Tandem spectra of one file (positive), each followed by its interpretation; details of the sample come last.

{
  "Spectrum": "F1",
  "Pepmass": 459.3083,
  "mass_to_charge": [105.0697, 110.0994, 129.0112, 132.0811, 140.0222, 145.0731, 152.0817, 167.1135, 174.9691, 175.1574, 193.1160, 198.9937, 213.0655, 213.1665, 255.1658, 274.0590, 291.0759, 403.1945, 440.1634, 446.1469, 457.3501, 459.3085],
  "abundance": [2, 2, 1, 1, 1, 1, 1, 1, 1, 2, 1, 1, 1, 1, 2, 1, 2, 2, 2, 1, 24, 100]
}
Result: Low-mass fragments fit 152.0817 C7H10N3O+, 132.0811 C9H10N+, 105.0697 C8H9+. Observed at 604 s.

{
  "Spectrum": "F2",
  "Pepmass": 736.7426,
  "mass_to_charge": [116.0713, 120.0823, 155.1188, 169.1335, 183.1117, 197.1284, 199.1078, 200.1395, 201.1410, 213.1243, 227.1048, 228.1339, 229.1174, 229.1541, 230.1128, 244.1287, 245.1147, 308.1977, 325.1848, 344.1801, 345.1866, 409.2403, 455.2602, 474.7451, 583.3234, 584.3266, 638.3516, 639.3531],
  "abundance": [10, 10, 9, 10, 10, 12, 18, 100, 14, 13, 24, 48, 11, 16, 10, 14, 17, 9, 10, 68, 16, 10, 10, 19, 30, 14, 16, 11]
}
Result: Low-mass fragments fit 169.1335 C9H17N2O+, 116.0713 C5H10NO2+. Observed at 328 s.

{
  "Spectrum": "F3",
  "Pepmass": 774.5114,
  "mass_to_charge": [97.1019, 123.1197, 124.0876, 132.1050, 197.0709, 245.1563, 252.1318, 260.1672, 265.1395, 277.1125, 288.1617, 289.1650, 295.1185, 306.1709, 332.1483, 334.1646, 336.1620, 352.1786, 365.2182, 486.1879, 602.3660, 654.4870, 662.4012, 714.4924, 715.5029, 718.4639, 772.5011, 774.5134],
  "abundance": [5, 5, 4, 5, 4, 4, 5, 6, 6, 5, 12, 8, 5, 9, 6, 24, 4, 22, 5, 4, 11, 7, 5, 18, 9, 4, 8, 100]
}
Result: Neutral losses: C2H4O2 to 714.4924. Low-mass fragments fit 97.1019 C7H13+. Observed at 641 s.

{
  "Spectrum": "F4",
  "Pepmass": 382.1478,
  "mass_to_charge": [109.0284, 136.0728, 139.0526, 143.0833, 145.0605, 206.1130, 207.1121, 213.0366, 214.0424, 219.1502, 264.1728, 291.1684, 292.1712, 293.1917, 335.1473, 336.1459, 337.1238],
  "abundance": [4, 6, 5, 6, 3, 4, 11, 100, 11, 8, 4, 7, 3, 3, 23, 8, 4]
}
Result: Ion formula probably C16H25NNaO8+. (p = 0.64). Observed at 457 s.
Annotated peaks: 136.0728 = C6H11NNaO+; 213.0366 = C7H10NaO6+

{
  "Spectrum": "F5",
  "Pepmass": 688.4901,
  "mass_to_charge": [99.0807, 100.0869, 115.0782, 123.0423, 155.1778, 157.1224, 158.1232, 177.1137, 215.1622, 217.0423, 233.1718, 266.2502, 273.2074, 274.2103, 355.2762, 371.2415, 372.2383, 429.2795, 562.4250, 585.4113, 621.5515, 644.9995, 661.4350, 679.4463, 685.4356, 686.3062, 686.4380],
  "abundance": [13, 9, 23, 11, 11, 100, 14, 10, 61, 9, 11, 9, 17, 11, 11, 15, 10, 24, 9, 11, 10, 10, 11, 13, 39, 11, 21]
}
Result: Low-mass fragments fit 157.1224 C9H17O2+, 100.0869 C4H10N3+, 99.0807 C6H11O+. Observed at 700 s.

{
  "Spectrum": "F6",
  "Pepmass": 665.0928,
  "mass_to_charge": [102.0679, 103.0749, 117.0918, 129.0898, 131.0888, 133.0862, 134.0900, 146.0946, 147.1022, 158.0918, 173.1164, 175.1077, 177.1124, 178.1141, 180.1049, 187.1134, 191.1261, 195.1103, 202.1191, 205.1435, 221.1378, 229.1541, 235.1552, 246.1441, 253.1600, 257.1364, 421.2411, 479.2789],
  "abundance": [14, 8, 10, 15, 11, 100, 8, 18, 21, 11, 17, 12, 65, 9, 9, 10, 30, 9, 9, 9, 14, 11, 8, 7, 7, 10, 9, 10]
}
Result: Low-mass fragments fit 158.0918 C6H12N3O2+, 147.1022 C7H15O3+, 133.0862 C6H13O3+, 117.0918 C6H13O2+. Observed at 422 s.

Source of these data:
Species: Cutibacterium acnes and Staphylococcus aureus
Acquired on: maXis
Study design: Monocultures and cocultures of the skin bacteria Cutibacterium acnes and Staphylococcus aureus were grown anaerobically in BHI medium with XAD16 resin. The study asks how coculture changes the secreted metabolite profile compared with monocultures and medium controls.
Material: culture XAD16 extract
Setting: anaerobic
Extract: methanol-water (4:1)
Strain: KPA171202 and JE2
Method: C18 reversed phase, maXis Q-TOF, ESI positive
Treatment: coculture
Medium: BHI with XAD16
Data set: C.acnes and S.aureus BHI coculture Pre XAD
